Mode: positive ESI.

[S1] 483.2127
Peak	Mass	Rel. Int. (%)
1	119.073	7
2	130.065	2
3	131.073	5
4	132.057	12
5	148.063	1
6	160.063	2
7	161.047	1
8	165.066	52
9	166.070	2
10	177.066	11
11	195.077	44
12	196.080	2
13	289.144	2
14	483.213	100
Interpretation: Tentative composition C26H31N2O7+. Confidence 0.51. Elutes at 6.0 min.
Assigned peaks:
  119.073 C8H9N+•
  132.057 C9H8O+•
  165.066 C8H9N2O2+
  177.066 C9H9N2O2+
  195.077 C9H11N2O3+
  289.144 C17H21O4+
  483.213 precursor

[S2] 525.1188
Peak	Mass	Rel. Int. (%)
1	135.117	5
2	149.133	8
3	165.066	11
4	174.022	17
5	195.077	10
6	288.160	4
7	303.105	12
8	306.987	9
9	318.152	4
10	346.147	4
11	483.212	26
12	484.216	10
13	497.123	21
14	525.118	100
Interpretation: Losses from the precursor: CO to 497.123. By mass alone: 149.133 C11H17+, 135.117 C10H15+. Elutes at 6.0 min.

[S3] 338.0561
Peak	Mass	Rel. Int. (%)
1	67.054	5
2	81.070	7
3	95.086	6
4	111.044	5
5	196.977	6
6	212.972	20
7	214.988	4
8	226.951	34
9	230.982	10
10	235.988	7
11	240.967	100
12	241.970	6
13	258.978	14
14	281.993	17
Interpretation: Likely inorganic or metal-containing ion. Confidence 0.80. Elutes at 6.1 min.

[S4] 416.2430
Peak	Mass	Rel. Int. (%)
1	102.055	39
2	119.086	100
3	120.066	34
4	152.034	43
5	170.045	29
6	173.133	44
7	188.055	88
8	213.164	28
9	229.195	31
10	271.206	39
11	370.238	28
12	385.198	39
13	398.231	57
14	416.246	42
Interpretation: Ion C24H34NO5+, likely [M+H]+ of C24H33NO5; structure open. Confidence 0.88. Elutes at 6.1 min.
Assigned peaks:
  102.055 C4H8NO2+
  119.086 C9H11+
  120.066 C4H10NO3+
  152.034 C7H6NO3+
  170.045 C7H8NO4+
  173.133 C13H17+
  188.055 C7H10NO5+
  213.164 C16H21+
  229.195 C17H25+
  271.206 C19H27O+
  370.238 C23H32NO3+ (loss of CH2O2)
  416.246 precursor

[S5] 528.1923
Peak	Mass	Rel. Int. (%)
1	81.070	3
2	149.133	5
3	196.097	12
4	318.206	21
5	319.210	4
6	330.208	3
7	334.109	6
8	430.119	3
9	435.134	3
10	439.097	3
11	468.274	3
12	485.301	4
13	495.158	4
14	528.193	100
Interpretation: Tentative composition C29H24FN7NaO+. A better scan would help confirm this. Confidence 0.88. Elutes at 6.1 min.
Assigned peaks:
  81.070 C6H9+
  149.133 C11H17+
  196.097 C6H12FN5Na+
  430.119 C23H14FN7Na+ (loss of C6H10O)
  439.097 C26H13FN4NaO+ (loss of C3H11N3)
  528.193 precursor

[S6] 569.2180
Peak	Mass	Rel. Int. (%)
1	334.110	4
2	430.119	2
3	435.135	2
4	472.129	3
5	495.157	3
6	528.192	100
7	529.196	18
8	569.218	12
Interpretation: Tentative composition C31H27FN8NaO+. Another ion of the same compound would help confirm this. Confidence 0.74. Elutes at 6.1 min.
Assigned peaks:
  528.192 C29H24FN7NaO+ (loss of C2H3N)
  569.218 precursor

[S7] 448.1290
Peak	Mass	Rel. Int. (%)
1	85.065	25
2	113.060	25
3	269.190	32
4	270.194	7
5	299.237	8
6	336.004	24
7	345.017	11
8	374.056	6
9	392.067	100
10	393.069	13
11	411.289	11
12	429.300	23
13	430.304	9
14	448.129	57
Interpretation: Losses from the precursor: C4H8 to 392.067. By mass alone: 113.060 C6H9O2+, 85.065 C5H9O+. Tentative formulas, best first: C18H28NO8P2+, score 0.19. Elutes at 6.1 min.

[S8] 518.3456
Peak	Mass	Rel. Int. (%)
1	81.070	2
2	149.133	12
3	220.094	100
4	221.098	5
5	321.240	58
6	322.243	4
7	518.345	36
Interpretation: Tentative composition C28H49NNaO6+. Confidence 0.63. Elutes at 6.2 min.
Assigned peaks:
  149.133 C11H17+
  220.094 C10H15NNaO3+
  321.240 C18H34NaO3+
  518.345 precursor

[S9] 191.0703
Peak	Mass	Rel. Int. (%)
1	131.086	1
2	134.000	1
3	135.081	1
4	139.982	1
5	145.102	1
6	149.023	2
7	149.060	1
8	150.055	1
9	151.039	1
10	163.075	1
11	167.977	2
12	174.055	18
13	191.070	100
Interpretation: The ion is C11H11O3+. A better scan would help confirm this. Elutes at 6.2 min.

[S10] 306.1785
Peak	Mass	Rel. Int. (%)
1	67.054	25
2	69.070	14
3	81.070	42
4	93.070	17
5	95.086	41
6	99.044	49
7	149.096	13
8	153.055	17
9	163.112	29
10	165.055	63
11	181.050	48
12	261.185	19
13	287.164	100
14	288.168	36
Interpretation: By mass alone: 163.112 C11H15O+, 153.055 C8H9O3+, 149.096 C10H13O+, 99.044 C5H7O2+, 95.086 C7H11+, 93.070 C7H9+, 81.070 C6H9+, 69.070 C5H9+, 67.054 C5H7+. Elutes at 6.2 min.

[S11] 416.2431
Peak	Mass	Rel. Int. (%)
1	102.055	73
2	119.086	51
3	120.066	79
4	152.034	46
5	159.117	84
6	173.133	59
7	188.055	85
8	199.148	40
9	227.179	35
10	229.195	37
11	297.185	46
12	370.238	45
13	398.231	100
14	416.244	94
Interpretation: Ion C24H34NO5+, likely [M+H]+ of C24H33NO5; structure open. Confidence 0.78. Elutes at 6.3 min.
Assigned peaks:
  102.055 C4H8NO2+
  119.086 C9H11+
  120.066 C4H10NO3+
  152.034 C7H6NO3+
  159.117 C12H15+
  173.133 C13H17+
  188.055 C7H10NO5+
  199.148 C15H19+
  227.179 C17H23+
  229.195 C17H25+
  297.185 C20H25O2+
  370.238 C23H32NO3+ (loss of CH2O2)
  416.244 precursor

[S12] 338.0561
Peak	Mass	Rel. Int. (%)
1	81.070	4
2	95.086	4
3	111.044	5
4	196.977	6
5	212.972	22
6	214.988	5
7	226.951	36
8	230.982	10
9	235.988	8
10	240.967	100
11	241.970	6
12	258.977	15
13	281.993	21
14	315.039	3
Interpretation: Likely inorganic or metal-containing ion. Confidence 0.80. Elutes at 6.3 min.

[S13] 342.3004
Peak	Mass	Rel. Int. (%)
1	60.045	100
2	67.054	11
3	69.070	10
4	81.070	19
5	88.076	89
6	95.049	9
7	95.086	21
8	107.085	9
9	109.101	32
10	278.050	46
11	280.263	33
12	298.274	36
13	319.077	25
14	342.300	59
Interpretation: Tentative composition C20H40NO3+. Confidence 0.81. Elutes at 6.3 min.
Assigned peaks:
  60.045 C2H6NO+
  67.054 C5H7+
  69.070 C5H9+
  81.070 C6H9+
  88.076 C4H10NO+
  95.049 C6H7O+
  95.086 C7H11+
  107.085 C8H11+
  109.101 C8H13+
  280.263 C18H34NO+ (loss of C2H6O2)
  298.274 C18H36NO2+ (loss of C2H4O)
  342.300 precursor

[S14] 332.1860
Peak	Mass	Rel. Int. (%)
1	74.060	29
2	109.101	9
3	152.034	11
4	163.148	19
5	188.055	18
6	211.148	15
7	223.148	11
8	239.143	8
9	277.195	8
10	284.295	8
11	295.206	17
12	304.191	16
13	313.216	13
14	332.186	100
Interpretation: The ion is C19H26NO4+. A better scan would help confirm this. Confidence 0.92. Elutes at 6.3 min.
Assigned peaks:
  74.060 C3H8NO+
  109.101 C8H13+
  152.034 C7H6NO3+
  163.148 C12H19+
  211.148 C16H19+
  223.148 C17H19+
  239.143 C17H19O+ (loss of C2H7NO3)
  304.191 C18H26NO3+ (loss of CO)
  332.186 precursor

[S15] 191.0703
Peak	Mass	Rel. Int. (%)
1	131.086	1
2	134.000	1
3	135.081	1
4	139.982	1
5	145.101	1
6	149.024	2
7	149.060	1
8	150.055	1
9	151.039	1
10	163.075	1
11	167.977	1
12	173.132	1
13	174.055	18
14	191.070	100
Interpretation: Tentative composition C11H11O3+. A better scan would help confirm this. Elutes at 6.4 min.

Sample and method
Sample origin: Alternaria
Instrument: Q Exactive
Study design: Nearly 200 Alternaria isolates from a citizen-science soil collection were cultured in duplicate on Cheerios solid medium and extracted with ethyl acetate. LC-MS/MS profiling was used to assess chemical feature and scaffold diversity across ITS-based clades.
Sample metadata: method: C18 reverse phase, positive ESI, Q Exactive; time: 3 weeks; extract: ethyl acetate; material: fungal culture extract
Title: Chemical and Genetic Fungal Diversity
